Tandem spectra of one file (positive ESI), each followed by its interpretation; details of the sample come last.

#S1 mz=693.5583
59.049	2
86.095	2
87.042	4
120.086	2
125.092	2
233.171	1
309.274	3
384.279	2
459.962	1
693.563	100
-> By mass alone: 87.042 C4H7O2+, 86.095 C5H12N+, 59.049 C3H7O+. Eluted at 181 s.

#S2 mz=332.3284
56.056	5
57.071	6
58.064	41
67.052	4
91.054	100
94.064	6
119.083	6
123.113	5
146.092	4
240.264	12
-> Likely Benzyl-dimethyl-tetradecylammonium, CCCCCCCCCCCCCC[N+](C)(C)Cc1ccccc1 or a close isomer (C23H42N, [M]+). A better scan would help confirm this. Estimated probability 0.86. Eluted at 182 s.
Peaks: 94.064 C6H8N+ | 91.054 C7H7+ | 58.064 C3H8N+ | 57.071 C4H9+
Structure candidates for C23H42N [M]+, most likely first: Benzyl-dimethyl-tetradecylammonium, CCCCCCCCCCCCCC[N+](C)(C)Cc1ccccc1, p=0.86 | something else, p=0.14

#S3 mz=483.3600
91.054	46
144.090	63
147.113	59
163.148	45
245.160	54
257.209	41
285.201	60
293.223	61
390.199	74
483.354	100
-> By mass alone: 163.148 C12H19+. Eluted at 185 s.

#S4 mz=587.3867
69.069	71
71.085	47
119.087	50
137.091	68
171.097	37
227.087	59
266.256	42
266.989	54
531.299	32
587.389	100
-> By mass alone: 71.085 C5H11+, 69.069 C5H9+. Eluted at 187 s.

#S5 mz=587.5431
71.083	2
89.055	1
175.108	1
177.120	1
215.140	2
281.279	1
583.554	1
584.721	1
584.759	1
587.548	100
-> Best ion formula, uncertain: C36H72N2NaO2+. This ion alone may not settle the call. Eluted at 190 s.

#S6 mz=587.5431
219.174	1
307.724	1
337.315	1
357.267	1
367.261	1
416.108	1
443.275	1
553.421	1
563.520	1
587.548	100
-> Ion formula C36H72N2NaO2+; adduct and structure open. This ion alone may not settle the call. Eluted at 190 s.

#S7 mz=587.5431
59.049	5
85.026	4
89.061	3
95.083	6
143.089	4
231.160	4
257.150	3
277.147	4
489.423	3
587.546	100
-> Ion formula C36H72N2NaO2+; adduct and structure open. This ion alone may not settle the call. Eluted at 190 s.

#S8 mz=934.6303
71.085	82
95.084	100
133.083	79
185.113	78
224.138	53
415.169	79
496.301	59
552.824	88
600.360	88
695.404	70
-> By mass alone: 71.085 C5H11+. Eluted at 191 s.

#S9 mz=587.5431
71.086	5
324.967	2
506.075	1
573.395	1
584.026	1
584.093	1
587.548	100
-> Ion C36H72N2NaO2+, likely [M+Na]+ of C36H72N2O2; structure open. This ion alone may not settle the call. Estimated probability 0.83. Eluted at 192 s.
Peaks: 587.548 C36H72N2NaO2+ (precursor) | 71.086 C5H11+

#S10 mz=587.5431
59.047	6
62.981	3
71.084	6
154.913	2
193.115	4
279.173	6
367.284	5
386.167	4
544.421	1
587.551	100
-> Best ion formula, uncertain: C36H72N2NaO2+. This ion alone may not settle the call. Eluted at 192 s.

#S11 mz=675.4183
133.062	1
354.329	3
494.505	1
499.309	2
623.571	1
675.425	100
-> Ion C40H60NaO7+, likely [M+Na]+ of C40H60O7; structure open. A better scan would help confirm this. Estimated probability 0.71. Eluted at 194 s.
Peaks: 675.425 C40H60NaO7+ (precursor) | 133.062 C7H10NaO+

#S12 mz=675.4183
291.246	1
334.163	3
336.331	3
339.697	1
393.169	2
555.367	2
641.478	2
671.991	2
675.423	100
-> Best ion formula, uncertain: C40H60NaO7+. A better scan would help confirm this. Eluted at 196 s.

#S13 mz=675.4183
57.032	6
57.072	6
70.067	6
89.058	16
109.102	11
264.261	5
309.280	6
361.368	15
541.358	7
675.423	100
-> By mass alone: 109.102 C8H13+, 89.058 C4H9O2+, 70.067 C4H8N+, 57.032 C3H5O+. Eluted at 196 s.

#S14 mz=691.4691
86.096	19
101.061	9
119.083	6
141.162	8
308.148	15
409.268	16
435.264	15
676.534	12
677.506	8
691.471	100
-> By mass alone: 141.162 C10H21+, 101.061 C5H9O2+, 86.096 C5H12N+. Eluted at 197 s.

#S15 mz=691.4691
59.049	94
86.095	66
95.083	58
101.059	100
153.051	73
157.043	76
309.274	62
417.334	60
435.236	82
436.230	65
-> By mass alone: 86.095 C5H12N+, 59.049 C3H7O+. Eluted at 197 s.

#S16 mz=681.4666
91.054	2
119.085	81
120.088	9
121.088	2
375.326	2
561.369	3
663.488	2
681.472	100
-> Best ion formula, uncertain: C35H70O10P+. Eluted at 200 s.
Peaks: 681.472 C35H70O10P+ (precursor) | 119.085 C9H11+

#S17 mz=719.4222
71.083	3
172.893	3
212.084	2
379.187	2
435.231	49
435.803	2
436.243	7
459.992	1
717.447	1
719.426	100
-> Best ion formula, uncertain: C42H64KO7+. This ion alone may not settle the call. Estimated probability 0.59. Eluted at 201 s.
Peaks: 719.426 C42H64KO7+ (precursor) | 435.231 C26H36KO3+

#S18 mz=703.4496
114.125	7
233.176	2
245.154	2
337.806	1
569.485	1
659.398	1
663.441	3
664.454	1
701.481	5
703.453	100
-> Best ion formula, uncertain: C42H64NaO7+. A better scan would help confirm this. Eluted at 202 s.

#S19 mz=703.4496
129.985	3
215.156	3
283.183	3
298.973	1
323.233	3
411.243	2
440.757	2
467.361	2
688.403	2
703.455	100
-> Best ion formula, uncertain: C42H64NaO7+. A better scan would help confirm this. Eluted at 202 s.

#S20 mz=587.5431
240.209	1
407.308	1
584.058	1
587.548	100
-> Ion formula C36H72N2NaO2+; adduct and structure open. This ion alone may not settle the call. Eluted at 202 s.

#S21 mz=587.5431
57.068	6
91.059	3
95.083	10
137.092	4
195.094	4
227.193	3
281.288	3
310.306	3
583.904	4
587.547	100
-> Ion formula C36H72N2NaO2+; adduct and structure open. This ion alone may not settle the call. Eluted at 203 s.

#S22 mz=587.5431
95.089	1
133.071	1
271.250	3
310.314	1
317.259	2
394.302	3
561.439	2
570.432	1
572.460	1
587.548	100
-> Ion formula C36H72N2NaO2+; adduct and structure open. This ion alone may not settle the call. Eluted at 205 s.

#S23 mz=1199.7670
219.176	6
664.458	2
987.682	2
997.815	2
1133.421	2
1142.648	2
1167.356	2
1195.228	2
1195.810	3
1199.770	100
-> Best ion formula, uncertain: C73H108NaO12+. A better scan would help confirm this. Eluted at 206 s.

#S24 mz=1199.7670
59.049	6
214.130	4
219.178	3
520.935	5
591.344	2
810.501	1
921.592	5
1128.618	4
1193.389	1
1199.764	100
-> Best ion formula, uncertain: C73H108NaO12+. A better scan would help confirm this. Eluted at 206 s.

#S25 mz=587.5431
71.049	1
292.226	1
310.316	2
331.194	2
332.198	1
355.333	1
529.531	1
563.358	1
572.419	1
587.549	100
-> Ion formula C36H72N2NaO2+; adduct and structure open. This ion alone may not settle the call. Eluted at 207 s.

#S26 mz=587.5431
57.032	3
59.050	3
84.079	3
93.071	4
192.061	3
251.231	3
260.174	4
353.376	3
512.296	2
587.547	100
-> Ion formula C36H72N2NaO2+; adduct and structure open. This ion alone may not settle the call. Eluted at 207 s.

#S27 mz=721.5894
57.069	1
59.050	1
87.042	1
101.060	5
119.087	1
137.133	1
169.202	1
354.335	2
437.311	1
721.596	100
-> [M+H]+ of C51H76O2; a weak lead is CC(=CCCC(C)=CCCC(C)CCCC(C)CCCC(C)=CCC1=C(C)C(=O)c2ccccc2C1=O)CCC=C(C)CCC1C(C)=CCCC1(C)C or something close to it. A better scan would help confirm this. Estimated probability 0.60. Eluted at 207 s.
Peaks: 721.596 C51H77O2+ (precursor) | 137.133 C10H17+ | 101.060 C5H9O2+ | 59.050 C3H7O+ | 57.069 C4H9+
Structure candidates for C51H76O2 [M+H]+, most likely first: CC(=CCCC(C)=CCCC(C)CCCC(C)CCCC(C)=CCC1=C(C)C(=O)c2ccccc2C1=O)CCC=C(C)CCC1C(C)=CCCC1(C)C, p=0.60 | something else, p=0.40

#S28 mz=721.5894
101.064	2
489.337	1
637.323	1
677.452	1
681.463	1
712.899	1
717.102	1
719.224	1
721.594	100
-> Best ion formula, uncertain: C51H77O2+. A better scan would help confirm this. Eluted at 208 s.

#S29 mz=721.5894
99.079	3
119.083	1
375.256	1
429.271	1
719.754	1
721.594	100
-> Best ion formula, uncertain: C51H77O2+. A better scan would help confirm this. Eluted at 208 s.

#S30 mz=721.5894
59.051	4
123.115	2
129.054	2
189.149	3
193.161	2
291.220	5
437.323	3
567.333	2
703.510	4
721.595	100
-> Best ion formula, uncertain: C51H77O2+. A better scan would help confirm this. Eluted at 208 s.

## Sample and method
Source: Antarctic bacteria
MS platform: Agilent QTOF
Study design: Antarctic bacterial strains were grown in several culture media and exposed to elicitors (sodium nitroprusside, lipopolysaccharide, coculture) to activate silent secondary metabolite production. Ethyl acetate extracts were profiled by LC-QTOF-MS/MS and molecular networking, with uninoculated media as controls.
This injection: treatment: sodium nitroprusside (SNP)
Data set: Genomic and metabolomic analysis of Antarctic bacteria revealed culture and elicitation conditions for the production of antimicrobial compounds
Keywords: Metabolome, Antarctic, Bacteria
Accession: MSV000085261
